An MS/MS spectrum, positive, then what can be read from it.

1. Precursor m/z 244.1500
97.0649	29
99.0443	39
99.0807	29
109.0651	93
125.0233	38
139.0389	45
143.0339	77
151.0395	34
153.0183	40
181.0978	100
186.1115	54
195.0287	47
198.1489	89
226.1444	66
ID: Unassigned. Observed at 0.6 min.

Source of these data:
Organism: Homo sapiens
Mass spectrometer: Q Exactive
This injection: time: day 8; material: oral cavity swab; extract: ethanol-water (9:1); method: C18 reverse phase, positive ESI, Q Exactive
Repository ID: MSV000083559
